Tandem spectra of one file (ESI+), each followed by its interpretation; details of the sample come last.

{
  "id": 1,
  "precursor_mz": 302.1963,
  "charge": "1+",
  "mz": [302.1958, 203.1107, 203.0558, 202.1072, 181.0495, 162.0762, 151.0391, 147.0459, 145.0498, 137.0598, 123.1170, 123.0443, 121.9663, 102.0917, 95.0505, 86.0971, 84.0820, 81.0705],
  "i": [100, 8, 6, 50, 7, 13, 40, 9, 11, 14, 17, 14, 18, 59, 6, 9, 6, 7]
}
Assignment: Ion formula probably C15H28NO5+. Estimated probability 0.56. Retention time: 37 s.
Chance of each structure for C15H27NO5 [M+H]+: CC1(C)CC(O)CC(C)(C)N1CCOC(=O)CCC(=O)O, p=0.22; CC1(C)CC(O)CC(C)(C)N1CCOC(=O)CCOC=O, p=0.08; none of these, p=0.70
Peak formulas, by exact mass: 302.1958 = C15H28NO5+ precursor; 202.1072 = C9H16NO4+; 162.0762 = C6H12NO4+; 151.0391 = C8H7O3+; 145.0498 = C6H9O4+; 137.0598 = C8H9O2+; 123.1170 = C9H15+; 123.0443 = C7H7O2+; 102.0917 = C5H12NO+; 86.0971 = C5H12N+; 81.0705 = C6H9+

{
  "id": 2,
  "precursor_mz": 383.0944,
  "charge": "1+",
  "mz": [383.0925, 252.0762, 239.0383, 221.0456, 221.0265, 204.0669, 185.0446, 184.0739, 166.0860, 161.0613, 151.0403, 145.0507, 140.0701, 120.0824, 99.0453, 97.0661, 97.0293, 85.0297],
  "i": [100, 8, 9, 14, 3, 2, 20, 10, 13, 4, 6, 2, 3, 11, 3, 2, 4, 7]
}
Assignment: By mass alone: 97.0293 C5H5O2+. Formula: undetermined. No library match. Retention time: 37 s.

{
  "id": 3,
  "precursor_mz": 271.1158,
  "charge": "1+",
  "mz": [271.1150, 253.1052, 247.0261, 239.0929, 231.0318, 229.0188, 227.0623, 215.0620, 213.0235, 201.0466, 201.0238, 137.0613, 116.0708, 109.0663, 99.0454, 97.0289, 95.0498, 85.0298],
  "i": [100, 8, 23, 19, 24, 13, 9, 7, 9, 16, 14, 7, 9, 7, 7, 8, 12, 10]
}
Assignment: Losses from the precursor: H2O to 253.1052. By mass alone: 116.0708 C5H10NO2+, 95.0498 C6H7O+. Formula: undetermined. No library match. Retention time: 37 s.

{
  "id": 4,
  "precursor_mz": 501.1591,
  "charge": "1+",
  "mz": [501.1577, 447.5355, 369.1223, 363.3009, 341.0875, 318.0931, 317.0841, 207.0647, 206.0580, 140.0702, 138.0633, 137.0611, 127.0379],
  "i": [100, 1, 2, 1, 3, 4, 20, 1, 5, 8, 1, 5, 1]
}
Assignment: [M+Na]+ of C20H30O13; a weak lead is COc1cc(OC)c(OC2OC(COC3OCC(O)(CO)C3O)C(O)C(O)C2O)c(OC)c1 or something close to it. Likely class: Organooxygen compounds. Estimated probability 0.51. Retention time: 37 s.
Peak formulas, by exact mass: 501.1577 = C20H30NaO13+ precursor; 341.0875 = C15H17O9+; 317.0841 = C11H18NaO9+; 207.0647 = C11H11O4+; 206.0580 = C11H10O4+•

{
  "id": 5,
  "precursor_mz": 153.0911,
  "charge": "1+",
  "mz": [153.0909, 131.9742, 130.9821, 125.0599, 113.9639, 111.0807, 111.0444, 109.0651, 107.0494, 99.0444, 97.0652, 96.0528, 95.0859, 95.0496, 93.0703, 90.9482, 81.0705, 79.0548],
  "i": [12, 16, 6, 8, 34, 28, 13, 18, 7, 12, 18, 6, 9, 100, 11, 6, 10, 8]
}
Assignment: Ion C9H13O2+, likely [M+H]+ of C9H12O2; structure open. Estimated probability 0.70. Retention time: 38 s.
Peak formulas, by exact mass: 125.0599 = C7H9O2+; 111.0807 = C7H11O+; 111.0444 = C6H7O2+; 109.0651 = C7H9O+; 107.0494 = C7H7O+; 99.0444 = C5H7O2+; 97.0652 = C6H9O+; 95.0859 = C7H11+; 95.0496 = C6H7O+; 93.0703 = C7H9+; 81.0705 = C6H9+; 79.0548 = C6H7+

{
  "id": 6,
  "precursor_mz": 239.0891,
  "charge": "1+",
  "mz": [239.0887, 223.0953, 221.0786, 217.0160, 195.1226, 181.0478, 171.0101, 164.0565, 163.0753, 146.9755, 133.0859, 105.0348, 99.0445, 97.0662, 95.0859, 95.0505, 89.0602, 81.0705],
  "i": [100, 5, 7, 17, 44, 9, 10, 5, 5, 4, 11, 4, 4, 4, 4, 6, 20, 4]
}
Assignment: Composition C10H16NaO5+; not identified further. A better scan would help confirm this. Retention time: 38 s.

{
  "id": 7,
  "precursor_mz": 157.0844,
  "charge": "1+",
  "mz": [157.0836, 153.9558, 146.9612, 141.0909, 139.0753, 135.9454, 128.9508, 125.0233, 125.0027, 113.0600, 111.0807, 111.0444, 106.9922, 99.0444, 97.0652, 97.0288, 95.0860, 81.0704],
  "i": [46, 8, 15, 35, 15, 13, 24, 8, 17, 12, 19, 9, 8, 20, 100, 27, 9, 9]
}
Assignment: By mass alone: 113.0600 C6H9O2+, 111.0807 C7H11O+, 111.0444 C6H7O2+, 99.0444 C5H7O2+, 97.0652 C6H9O+, 97.0288 C5H5O2+, 95.0860 C7H11+. Formula: undetermined. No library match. Retention time: 38 s.

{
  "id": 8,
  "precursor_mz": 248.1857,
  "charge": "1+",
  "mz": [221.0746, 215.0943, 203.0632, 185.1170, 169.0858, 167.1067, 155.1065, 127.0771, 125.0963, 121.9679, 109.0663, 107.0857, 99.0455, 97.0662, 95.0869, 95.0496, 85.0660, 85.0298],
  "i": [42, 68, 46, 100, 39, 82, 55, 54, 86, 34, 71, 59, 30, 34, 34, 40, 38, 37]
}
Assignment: Ion C12H26NO4+, likely [M+NH4]+ of C12H22O4; structure open. Retention time: 39 s.

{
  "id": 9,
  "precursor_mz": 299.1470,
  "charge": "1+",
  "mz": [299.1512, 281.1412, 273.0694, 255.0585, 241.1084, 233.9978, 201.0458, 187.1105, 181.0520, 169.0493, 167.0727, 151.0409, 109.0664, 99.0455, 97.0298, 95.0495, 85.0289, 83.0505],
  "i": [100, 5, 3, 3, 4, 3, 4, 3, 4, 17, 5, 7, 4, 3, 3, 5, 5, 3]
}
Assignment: By mass alone: 95.0495 C6H7O+, 85.0289 C4H5O2+. Formula: undetermined. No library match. Retention time: 39 s.

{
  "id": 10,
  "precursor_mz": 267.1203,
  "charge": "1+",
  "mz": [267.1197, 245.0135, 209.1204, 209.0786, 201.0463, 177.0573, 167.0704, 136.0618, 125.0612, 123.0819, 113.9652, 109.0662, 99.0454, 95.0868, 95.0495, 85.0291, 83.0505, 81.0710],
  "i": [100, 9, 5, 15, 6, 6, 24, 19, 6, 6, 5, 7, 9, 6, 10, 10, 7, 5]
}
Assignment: Ion formula probably C12H20NaO5+. A better scan would help confirm this. Retention time: 40 s.

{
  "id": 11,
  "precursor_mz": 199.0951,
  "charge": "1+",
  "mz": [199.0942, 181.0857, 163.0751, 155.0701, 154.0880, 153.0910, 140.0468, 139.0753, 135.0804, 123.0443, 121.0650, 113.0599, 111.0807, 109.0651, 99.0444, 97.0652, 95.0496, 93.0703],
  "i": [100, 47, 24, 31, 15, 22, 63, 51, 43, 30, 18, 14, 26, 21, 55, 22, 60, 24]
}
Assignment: Losses from the precursor: H2O to 181.0857, 2 H2O to 163.0751, C2H4O2 to 139.0753. By mass alone: 123.0443 C7H7O2+, 121.0650 C8H9O+, 113.0599 C6H9O2+, 111.0807 C7H11O+, 109.0651 C7H9O+, 99.0444 C5H7O2+, 97.0652 C6H9O+, 95.0496 C6H7O+, 93.0703 C7H9+. Formula: undetermined. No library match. Retention time: 41 s.

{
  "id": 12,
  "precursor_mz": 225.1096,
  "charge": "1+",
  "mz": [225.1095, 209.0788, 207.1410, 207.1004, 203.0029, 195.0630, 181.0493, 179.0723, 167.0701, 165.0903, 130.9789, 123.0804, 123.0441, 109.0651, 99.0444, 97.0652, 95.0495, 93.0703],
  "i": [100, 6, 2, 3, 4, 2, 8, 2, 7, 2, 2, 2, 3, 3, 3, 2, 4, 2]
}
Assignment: Ion C10H18NaO4+, likely [M+Na]+ of C10H18O4; structure open. Retention time: 42 s.

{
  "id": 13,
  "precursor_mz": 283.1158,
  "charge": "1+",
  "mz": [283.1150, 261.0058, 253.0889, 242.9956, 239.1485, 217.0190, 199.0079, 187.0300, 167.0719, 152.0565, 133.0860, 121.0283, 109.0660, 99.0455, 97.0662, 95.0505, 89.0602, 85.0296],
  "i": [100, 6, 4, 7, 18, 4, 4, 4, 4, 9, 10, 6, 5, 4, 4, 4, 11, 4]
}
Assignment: By mass alone: 89.0602 C4H9O2+. Formula: undetermined. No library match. Retention time: 42 s.

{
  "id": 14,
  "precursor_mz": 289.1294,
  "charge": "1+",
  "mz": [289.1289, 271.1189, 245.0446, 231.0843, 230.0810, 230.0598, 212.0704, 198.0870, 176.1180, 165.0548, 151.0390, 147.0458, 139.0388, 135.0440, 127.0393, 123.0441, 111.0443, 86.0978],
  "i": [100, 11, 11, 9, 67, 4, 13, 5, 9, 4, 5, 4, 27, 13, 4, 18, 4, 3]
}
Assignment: Ion C14H17N4O3+, likely [M+H]+ of C14H16N4O3; structure open. Estimated probability 0.76. Retention time: 43 s.
Peak formulas, by exact mass: 289.1289 = C14H17N4O3+ precursor; 271.1189 = C14H15N4O2+; 230.0810 = C13H12NO3+; 212.0704 = C13H10NO2+; 198.0870 = C8H12N3O3+; 176.1180 = C10H14N3+; 165.0548 = C9H9O3+; 151.0390 = C8H7O3+; 139.0388 = C7H7O3+; 135.0440 = C8H7O2+; 127.0393 = C6H7O3+; 123.0441 = C7H7O2+; 111.0443 = C6H7O2+

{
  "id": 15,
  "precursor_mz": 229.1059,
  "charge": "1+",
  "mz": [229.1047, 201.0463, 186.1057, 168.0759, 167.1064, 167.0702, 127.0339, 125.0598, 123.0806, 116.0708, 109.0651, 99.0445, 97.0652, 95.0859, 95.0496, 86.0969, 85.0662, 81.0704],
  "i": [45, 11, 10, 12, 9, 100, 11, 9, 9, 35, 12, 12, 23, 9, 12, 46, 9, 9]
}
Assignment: By mass alone: 125.0598 C7H9O2+, 109.0651 C7H9O+, 99.0445 C5H7O2+, 97.0652 C6H9O+, 95.0859 C7H11+, 95.0496 C6H7O+, 86.0969 C5H12N+, 81.0704 C6H9+. Formula: undetermined. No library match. Retention time: 43 s.

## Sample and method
Source given for the study: drinking fountain
Mass spectrometer: Q Exactive
Preparation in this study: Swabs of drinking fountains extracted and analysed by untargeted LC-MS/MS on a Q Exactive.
Material: drinking fountain swab
Setting: public drinking fountain
Study: Wide MS Course Human Habitat Group 5
Tags: Metabolomics, Meta-metabolimcs
